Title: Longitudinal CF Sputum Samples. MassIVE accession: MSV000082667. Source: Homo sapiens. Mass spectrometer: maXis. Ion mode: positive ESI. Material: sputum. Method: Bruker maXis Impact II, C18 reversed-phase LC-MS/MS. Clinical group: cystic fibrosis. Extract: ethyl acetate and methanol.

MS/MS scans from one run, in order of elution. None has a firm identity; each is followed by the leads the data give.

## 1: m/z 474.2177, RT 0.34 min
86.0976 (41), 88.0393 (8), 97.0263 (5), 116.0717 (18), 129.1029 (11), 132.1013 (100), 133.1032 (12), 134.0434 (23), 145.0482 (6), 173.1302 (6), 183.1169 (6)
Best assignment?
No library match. No confident formula. By mass alone: 116.0717 C5H10NO2+, 88.0393 C3H6NO2+, 86.0976 C5H12N+.

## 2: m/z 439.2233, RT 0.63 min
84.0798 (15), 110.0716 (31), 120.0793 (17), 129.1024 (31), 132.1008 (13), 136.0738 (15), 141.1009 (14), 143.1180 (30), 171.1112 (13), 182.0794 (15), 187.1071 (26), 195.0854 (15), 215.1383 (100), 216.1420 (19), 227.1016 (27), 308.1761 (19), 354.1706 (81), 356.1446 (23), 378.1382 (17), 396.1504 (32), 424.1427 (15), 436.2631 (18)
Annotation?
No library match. No confident formula. By mass alone: 84.0798 C5H10N+.

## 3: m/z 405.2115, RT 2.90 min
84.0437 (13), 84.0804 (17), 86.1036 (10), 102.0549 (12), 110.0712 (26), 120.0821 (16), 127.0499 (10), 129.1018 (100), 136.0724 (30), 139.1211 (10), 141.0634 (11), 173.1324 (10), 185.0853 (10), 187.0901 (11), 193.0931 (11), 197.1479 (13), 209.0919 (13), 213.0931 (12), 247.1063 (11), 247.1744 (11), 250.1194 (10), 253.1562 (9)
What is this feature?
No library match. No confident formula. By mass alone: 173.1324 C13H17+, 102.0549 C4H8NO2+, 84.0804 C5H10N+.

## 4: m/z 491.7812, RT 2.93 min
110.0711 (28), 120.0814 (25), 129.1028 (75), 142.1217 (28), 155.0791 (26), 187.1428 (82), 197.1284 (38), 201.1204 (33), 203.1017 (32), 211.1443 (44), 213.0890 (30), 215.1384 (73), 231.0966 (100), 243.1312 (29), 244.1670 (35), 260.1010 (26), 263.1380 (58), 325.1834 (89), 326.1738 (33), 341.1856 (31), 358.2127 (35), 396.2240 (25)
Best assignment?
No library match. No confident formula. By mass alone: 120.0814 C8H10N+.

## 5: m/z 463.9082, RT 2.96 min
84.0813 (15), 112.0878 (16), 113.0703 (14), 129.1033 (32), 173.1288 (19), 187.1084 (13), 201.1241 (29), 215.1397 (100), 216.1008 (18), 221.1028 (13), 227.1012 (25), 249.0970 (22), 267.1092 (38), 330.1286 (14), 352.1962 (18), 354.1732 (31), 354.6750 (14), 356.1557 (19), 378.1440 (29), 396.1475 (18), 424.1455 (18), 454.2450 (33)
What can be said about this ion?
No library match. No confident formula. By mass alone: 129.1033 C6H13N2O+, 84.0813 C5H10N+.

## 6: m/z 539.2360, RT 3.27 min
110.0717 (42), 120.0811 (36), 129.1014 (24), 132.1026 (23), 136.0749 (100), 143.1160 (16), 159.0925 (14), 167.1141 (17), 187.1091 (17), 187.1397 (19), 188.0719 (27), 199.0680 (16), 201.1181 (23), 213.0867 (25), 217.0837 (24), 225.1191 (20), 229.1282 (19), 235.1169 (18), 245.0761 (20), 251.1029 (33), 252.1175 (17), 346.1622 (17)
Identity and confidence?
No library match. No confident formula. By mass alone: 120.0811 C8H10N+.

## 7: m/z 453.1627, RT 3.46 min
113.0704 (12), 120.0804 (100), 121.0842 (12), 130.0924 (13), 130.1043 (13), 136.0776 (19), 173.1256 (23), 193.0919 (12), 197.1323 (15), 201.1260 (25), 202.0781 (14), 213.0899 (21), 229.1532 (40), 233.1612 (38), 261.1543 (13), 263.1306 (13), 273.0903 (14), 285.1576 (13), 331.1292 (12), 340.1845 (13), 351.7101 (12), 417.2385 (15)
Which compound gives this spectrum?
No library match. No confident formula.

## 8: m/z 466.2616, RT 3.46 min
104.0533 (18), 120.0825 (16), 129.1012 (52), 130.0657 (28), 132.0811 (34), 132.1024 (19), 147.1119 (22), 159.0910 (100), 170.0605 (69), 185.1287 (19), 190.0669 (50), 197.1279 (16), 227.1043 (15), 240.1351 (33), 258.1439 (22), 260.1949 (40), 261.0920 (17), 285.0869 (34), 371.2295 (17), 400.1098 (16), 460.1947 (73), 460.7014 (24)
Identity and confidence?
Tentative composition C22H36N5O6+. This scan alone may not settle the call. Estimated probability 0.72.
